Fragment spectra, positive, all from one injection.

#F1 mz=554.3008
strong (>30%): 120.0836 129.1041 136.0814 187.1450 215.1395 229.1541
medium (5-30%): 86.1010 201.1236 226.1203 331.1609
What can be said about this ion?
No formula scored well. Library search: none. Observed at 3.5 min.

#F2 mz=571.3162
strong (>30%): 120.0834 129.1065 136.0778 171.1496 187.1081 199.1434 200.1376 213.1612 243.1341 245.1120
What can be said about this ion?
No formula scored well. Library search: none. Observed at 3.5 min.

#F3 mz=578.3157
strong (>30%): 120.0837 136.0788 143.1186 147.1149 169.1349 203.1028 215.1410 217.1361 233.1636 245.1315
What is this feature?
By mass alone: 169.1349 C9H17N2O+, 143.1186 C7H15N2O+. No formula scored well. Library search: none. Observed at 3.6 min.

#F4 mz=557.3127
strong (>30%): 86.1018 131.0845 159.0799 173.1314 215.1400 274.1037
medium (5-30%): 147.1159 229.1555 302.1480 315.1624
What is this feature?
No formula scored well. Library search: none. Observed at 3.6 min.

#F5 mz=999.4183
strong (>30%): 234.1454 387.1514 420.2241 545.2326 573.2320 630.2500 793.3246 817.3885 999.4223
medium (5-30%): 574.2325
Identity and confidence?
No formula scored well. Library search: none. Observed at 3.8 min.

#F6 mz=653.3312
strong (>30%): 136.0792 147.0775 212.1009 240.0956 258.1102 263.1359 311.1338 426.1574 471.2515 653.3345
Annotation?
No formula scored well. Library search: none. Observed at 3.8 min.

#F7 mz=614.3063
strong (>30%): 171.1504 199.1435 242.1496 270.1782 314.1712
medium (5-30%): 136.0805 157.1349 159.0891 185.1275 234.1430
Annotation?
By mass alone: 171.1504 C9H19N2O+, 157.1349 C8H17N2O+. No formula scored well. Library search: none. Observed at 4.1 min.

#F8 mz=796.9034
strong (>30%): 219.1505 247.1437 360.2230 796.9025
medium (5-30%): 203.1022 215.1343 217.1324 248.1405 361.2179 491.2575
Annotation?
No formula scored well. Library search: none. Observed at 4.1 min.

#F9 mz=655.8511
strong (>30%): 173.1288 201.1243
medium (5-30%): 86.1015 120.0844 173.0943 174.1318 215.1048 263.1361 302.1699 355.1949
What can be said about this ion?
No formula scored well. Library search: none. Observed at 4.2 min.

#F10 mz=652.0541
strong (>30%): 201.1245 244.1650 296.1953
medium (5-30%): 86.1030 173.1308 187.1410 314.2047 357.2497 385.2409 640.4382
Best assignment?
No formula scored well. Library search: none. Observed at 4.4 min.

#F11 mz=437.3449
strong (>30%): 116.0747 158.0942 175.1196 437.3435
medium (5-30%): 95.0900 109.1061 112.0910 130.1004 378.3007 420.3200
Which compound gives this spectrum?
No formula scored well. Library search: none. Observed at 6.5 min.

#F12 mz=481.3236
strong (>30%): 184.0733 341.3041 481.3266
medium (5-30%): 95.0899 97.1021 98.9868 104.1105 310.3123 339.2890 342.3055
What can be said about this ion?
By mass alone: 97.1021 C7H13+. No formula scored well. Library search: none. Observed at 7.0 min.

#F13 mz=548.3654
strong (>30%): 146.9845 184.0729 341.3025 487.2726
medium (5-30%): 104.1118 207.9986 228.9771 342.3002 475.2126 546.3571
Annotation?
Probably LPC 20:2, C28H54NO7P, as [M+H]+. Observed at 7.1 min.

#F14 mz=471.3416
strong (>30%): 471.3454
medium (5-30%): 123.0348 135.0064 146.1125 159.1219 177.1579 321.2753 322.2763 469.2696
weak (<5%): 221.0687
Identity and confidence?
Tentative composition C28H48NaO4+. A better scan would help confirm this. Observed at 8.0 min.

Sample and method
Organism: Mus musculus
Acquired on: maXis 4G
Study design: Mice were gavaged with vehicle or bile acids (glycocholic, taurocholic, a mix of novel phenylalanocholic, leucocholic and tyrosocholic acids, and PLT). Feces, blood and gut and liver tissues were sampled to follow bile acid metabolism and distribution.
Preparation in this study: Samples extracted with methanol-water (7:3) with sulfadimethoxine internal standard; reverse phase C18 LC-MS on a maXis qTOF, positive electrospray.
Extract: methanol-water (7:3)
Treatment: PLT bile acid gavage
Material: caecum
Project: Bile acids gavage experiment
